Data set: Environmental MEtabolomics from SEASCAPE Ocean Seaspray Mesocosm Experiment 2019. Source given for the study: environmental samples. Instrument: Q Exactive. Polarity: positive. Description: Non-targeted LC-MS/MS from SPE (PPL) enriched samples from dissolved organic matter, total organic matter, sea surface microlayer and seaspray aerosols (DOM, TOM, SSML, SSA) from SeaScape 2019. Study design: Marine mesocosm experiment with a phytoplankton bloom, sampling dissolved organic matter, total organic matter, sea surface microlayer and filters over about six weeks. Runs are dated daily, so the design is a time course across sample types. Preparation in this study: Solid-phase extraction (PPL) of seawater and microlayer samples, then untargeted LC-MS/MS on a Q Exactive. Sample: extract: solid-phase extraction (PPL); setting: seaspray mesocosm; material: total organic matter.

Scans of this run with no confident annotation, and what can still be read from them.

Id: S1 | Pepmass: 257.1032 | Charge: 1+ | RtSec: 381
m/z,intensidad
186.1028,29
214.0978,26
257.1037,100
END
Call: [M+H]+ of C13H12N4O2, probably Lumiflavin, Cc1cc2nc3c(O)nc(=O)nc-3n(C)c2cc1C. Likely class: Pteridines and derivatives. (p = 0.80).
Possible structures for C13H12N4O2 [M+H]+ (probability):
Lumiflavin, Cc1cc2nc3c(O)nc(=O)nc-3n(C)c2cc1C 0.80
other 0.20
Peak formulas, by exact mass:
186.1028: C11H12N3+ loss of C2HNO2
214.0978: C12H12N3O+ loss of HNCO
257.1037: C13H13N4O2+ precursor

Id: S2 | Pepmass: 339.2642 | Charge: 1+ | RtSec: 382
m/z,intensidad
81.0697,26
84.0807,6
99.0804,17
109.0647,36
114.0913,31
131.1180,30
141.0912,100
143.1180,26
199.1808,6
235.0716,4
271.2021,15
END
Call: Ion C19H35N2O3+, likely [M+H]+ of C19H34N2O3; structure open. (p = 0.85).
Peak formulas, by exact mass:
81.0697: C6H9+
84.0807: C5H10N+
99.0804: C6H11O+
109.0647: C7H9O+
114.0913: C6H12NO+
131.1180: C6H15N2O+
141.0912: C8H13O2+
143.1180: C7H15N2O+
199.1808: C11H23N2O+
271.2021: C14H27N2O3+ loss of C5H8

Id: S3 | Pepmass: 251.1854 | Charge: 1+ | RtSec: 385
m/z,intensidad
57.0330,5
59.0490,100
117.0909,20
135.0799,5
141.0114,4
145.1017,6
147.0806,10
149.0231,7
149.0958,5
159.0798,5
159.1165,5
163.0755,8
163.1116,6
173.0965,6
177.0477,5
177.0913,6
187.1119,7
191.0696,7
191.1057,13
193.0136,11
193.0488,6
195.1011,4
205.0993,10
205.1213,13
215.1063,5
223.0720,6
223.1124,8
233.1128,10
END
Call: [M+H]+ of C12H26O5; best candidate, uncertain: Tetrapropylene glycol, CC(O)COC(C)COC(C)COC(C)CO. (p = 0.53).
Possible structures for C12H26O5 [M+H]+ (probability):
Tetrapropylene glycol, CC(O)COC(C)COC(C)COC(C)CO 0.53
CC(O)COC(C)COCC(C)OCC(C)O 0.05
other 0.42
Peak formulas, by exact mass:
57.0330: C3H5O+
59.0490: C3H7O+
117.0909: C6H13O2+
135.0799: C9H11O+
149.0958: C10H13O+
163.1116: C11H15O+ loss of CH12O4

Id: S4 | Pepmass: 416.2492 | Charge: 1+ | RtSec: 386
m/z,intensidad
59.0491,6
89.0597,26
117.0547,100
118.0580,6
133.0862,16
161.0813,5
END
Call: [M+NH4]+ of C17H34O10, probably COC(=O)COCCOCCOCCOCCOCCOCCOCCO. (p = 0.70).
Possible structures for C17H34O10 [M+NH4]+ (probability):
COC(=O)COCCOCCOCCOCCOCCOCCOCCO 0.70
O=C(O)CCOCCOCCOCCOCCOCCOCCOCCO 0.04
other 0.26
Peak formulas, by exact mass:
59.0491: C3H7O+
89.0597: C4H9O2+ (*CCOCCO)
117.0547: C5H9O3+
133.0862: C6H13O3+ (*CCOCCOCCO)
161.0813: C7H13O4+

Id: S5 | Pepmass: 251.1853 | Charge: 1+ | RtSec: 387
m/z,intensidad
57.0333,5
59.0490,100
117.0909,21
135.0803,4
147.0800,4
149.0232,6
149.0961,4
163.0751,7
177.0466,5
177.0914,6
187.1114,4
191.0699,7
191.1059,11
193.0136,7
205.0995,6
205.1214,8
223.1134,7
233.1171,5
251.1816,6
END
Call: [M+H]+ of C12H26O5; best candidate, uncertain: Tetrapropylene glycol, CC(O)COC(C)COC(C)COC(C)CO. Likely class: Organooxygen compounds. (p = 0.59).
Possible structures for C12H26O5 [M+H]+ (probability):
Tetrapropylene glycol, CC(O)COC(C)COC(C)COC(C)CO 0.59
CC(O)COC(C)COCC(C)OCC(C)O 0.05
other 0.36
Peak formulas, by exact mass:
57.0333: C3H5O+
59.0490: C3H7O+
117.0909: C6H13O2+
135.0803: C9H11O+
149.0961: C10H13O+

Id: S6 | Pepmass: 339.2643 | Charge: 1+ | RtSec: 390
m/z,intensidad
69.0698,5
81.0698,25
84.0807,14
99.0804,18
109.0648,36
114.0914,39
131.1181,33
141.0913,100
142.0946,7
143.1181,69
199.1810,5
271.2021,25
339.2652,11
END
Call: Ion C19H35N2O3+, likely [M+H]+ of C19H34N2O3; structure open. (p = 0.85).
Peak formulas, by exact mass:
69.0698: C5H9+
81.0698: C6H9+
84.0807: C5H10N+
99.0804: C6H11O+
109.0648: C7H9O+
114.0914: C6H12NO+
131.1181: C6H15N2O+
141.0913: C8H13O2+
143.1181: C7H15N2O+
199.1810: C11H23N2O+
271.2021: C14H27N2O3+ loss of C5H8
339.2652: C19H35N2O3+ precursor

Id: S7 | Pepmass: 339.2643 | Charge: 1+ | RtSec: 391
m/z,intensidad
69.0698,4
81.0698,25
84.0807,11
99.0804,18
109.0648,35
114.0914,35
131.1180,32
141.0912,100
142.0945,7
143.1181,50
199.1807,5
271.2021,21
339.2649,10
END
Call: Ion C19H35N2O3+, likely [M+H]+ of C19H34N2O3; structure open. (p = 0.85).
Peak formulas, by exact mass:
69.0698: C5H9+
81.0698: C6H9+
84.0807: C5H10N+
99.0804: C6H11O+
109.0648: C7H9O+
114.0914: C6H12NO+
131.1180: C6H15N2O+
141.0912: C8H13O2+
143.1181: C7H15N2O+
199.1807: C11H23N2O+
271.2021: C14H27N2O3+ loss of C5H8
339.2649: C19H35N2O3+ precursor

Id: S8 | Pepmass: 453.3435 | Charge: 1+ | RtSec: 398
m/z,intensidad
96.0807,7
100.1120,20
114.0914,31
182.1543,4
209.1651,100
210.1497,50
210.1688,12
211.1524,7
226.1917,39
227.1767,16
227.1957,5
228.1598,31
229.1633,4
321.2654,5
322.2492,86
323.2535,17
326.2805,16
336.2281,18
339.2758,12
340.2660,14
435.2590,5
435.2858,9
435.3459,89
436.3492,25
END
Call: Tentative composition C24H45N4O4+. (p = 0.78).
Peak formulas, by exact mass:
96.0807: C6H10N+
100.1120: C6H14N+
114.0914: C6H12NO+
182.1543: C11H20NO+
209.1651: C12H21N2O+
210.1497: C12H20NO2+
226.1917: C12H24N3O+
228.1598: C12H22NO3+
321.2654: C18H33N4O+
322.2492: C18H32N3O2+
326.2805: C18H36N3O2+
336.2281: C18H30N3O3+
339.2758: C18H35N4O2+
